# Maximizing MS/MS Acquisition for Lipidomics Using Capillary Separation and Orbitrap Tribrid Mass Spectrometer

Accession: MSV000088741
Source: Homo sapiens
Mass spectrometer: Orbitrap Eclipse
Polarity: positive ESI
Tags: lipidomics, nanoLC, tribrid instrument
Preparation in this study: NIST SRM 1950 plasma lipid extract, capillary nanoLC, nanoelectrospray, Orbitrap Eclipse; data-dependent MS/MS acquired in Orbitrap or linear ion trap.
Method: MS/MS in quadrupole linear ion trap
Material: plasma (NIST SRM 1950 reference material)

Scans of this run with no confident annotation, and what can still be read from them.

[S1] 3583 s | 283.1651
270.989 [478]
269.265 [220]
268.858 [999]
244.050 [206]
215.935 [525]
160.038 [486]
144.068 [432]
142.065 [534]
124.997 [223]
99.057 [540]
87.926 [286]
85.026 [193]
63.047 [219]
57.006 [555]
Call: Best ion formula, uncertain: C14H23N2O4+. This scan alone may not settle the call. Much of the strong signal is not assigned to this ion.

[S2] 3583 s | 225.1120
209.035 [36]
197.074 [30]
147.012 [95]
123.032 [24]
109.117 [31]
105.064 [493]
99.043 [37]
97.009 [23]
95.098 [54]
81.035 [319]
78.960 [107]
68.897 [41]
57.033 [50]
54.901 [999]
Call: Ion formula C12H17O4+; adduct and structure open. This scan alone may not settle the call. Much of the strong signal is not assigned to this ion.

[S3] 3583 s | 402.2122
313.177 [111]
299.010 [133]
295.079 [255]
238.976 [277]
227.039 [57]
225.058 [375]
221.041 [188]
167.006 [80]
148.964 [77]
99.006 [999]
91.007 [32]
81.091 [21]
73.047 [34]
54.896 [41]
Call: Likely siloxane background ion. This scan alone may not settle the call.

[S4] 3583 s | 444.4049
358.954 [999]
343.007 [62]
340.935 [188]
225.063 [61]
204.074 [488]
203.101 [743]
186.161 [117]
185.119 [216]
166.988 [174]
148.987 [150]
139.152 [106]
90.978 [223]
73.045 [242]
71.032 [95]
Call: Best ion formula, uncertain: C26H54NO4+. Much of the strong signal is not assigned to this ion.

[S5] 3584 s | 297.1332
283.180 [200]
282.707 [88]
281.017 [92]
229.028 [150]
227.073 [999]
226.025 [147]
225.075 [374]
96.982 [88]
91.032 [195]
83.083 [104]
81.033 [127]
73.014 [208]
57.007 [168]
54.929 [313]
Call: Unassigned.

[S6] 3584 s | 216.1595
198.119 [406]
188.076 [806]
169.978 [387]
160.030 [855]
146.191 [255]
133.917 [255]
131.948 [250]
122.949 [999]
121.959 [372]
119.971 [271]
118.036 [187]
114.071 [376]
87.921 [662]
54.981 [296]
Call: Best ion formula, uncertain: C11H22NO3+. Much of the strong signal is not assigned to this ion.

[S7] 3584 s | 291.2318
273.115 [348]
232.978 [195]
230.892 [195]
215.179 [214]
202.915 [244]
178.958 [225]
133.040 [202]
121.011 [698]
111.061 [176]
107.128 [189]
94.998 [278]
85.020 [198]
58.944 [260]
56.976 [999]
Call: Best ion formula, uncertain: C19H31O2+. Much of the strong signal is not assigned to this ion.

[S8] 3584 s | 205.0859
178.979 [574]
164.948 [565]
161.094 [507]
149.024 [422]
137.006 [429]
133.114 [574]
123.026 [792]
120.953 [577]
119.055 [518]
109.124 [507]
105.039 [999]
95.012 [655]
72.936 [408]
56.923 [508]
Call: Best ion formula, uncertain: C12H13O3+. Much of the strong signal is not assigned to this ion.

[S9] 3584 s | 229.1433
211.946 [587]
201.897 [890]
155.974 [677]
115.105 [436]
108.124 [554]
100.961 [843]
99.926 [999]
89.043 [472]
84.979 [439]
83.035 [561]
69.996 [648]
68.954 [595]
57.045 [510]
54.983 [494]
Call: Best ion formula, uncertain: C12H21O4+. Another ion of the same compound would help confirm this. Much of the strong signal is not assigned to this ion.

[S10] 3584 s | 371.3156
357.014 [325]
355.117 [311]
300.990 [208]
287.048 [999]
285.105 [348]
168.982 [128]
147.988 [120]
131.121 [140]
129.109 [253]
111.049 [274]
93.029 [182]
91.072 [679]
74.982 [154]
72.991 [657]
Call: Best ion formula, uncertain: C22H43O4+. Much of the strong signal is not assigned to this ion.

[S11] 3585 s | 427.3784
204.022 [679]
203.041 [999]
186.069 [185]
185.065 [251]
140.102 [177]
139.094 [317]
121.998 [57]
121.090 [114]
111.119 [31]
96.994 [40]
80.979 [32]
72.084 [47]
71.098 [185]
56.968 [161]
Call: Ion formula C26H51O4+; adduct and structure open. This scan alone may not settle the call. Much of the strong signal is not assigned to this ion.

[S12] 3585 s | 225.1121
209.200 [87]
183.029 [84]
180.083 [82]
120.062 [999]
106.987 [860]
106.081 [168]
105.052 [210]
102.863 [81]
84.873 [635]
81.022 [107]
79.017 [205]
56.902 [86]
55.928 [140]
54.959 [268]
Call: Ion formula C12H17O4+; adduct and structure open. This scan alone may not settle the call. Much of the strong signal is not assigned to this ion.

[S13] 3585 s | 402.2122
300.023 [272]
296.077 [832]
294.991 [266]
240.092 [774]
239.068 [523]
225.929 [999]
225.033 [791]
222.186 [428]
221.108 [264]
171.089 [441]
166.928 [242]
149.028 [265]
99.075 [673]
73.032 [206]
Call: Likely siloxane background ion. This scan alone may not settle the call.

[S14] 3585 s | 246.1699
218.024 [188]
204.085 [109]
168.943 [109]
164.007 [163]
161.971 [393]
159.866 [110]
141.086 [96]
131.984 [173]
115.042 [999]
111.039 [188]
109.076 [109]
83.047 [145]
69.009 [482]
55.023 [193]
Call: Best ion formula, uncertain: C12H24NO4+. Much of the strong signal is not assigned to this ion.

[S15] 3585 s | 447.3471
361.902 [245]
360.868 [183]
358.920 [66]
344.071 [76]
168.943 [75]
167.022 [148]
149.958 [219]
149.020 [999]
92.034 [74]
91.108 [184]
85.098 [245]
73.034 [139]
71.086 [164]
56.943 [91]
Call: Likely formula C28H46O4 ([M+H]+, ion C28H47O4+). Much of the strong signal is not assigned to this ion.

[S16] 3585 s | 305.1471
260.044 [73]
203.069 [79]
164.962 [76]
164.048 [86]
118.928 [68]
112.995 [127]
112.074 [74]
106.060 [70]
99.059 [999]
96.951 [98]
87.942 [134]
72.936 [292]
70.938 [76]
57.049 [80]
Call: Best ion formula, uncertain: C14H22N2NaO4+. This scan alone may not settle the call. Much of the strong signal is not assigned to this ion.

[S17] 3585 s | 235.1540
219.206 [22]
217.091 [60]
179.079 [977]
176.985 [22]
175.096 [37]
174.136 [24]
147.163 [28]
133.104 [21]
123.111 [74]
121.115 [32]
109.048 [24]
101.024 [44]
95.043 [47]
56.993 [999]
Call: Ion formula C11H23O5+; adduct and structure open. This scan alone may not settle the call.

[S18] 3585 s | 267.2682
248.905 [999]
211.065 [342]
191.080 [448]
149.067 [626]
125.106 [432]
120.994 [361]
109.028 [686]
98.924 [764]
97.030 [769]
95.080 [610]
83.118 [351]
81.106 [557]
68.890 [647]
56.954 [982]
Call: Best ion formula, uncertain: C18H35O+. Much of the strong signal is not assigned to this ion.

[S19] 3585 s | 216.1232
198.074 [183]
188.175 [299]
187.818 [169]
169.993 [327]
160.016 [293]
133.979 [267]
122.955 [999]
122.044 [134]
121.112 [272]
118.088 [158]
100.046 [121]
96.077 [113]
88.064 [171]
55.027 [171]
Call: Best ion formula, uncertain: C10H18NO4+. Much of the strong signal is not assigned to this ion.

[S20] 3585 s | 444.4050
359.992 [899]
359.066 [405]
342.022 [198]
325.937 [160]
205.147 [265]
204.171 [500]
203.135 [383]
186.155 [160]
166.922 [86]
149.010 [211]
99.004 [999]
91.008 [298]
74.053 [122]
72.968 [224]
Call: Best ion formula, uncertain: C26H54NO4+. Much of the strong signal is not assigned to this ion.

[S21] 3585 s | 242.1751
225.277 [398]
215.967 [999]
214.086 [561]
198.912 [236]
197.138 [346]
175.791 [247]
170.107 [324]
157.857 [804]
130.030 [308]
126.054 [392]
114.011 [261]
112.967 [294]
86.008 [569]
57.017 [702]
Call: Best ion formula, uncertain: C13H24NO3+. Much of the strong signal is not assigned to this ion.

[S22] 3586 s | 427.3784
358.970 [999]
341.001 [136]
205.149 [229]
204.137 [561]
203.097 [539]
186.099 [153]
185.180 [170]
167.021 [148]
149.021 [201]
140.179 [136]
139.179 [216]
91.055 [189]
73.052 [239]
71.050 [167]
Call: Ion formula C26H51O4+; adduct and structure open. This scan alone may not settle the call. Much of the strong signal is not assigned to this ion.

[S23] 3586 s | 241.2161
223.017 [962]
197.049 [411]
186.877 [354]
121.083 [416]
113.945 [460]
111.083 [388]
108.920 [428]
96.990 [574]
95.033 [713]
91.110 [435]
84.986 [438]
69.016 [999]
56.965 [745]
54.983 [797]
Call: Best ion formula, uncertain: C15H29O2+. Much of the strong signal is not assigned to this ion.

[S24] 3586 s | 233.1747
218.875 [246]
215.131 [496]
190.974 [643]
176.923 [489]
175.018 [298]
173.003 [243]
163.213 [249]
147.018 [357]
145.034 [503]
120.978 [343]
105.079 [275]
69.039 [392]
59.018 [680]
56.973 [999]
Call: Best ion formula, uncertain: C12H25O4+. This scan alone may not settle the call. Much of the strong signal is not assigned to this ion.

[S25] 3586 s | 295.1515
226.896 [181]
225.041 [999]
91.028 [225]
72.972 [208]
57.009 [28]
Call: Best ion formula, uncertain: C14H24NaO5+. Another ion of the same compound would help confirm this. Much of the strong signal is not assigned to this ion.

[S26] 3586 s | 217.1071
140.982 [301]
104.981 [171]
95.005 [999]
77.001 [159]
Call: Best ion formula, uncertain: C10H17O5+. Another ion of the same compound would help confirm this. Much of the strong signal is not assigned to this ion.

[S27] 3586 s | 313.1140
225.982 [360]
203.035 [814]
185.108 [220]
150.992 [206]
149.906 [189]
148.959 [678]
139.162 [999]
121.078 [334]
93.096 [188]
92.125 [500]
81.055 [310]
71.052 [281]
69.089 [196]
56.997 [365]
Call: Not annotated.

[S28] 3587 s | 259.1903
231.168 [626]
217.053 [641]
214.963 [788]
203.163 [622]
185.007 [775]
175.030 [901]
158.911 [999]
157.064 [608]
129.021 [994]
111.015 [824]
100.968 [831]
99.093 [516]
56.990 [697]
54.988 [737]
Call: Best ion formula, uncertain: C14H27O4+. Much of the strong signal is not assigned to this ion.

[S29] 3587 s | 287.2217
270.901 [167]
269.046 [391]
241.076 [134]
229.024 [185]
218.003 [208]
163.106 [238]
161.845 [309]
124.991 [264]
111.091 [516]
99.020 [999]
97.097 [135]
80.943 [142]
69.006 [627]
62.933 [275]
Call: Best ion formula, uncertain: C16H31O4+. This scan alone may not settle the call. Much of the strong signal is not assigned to this ion.
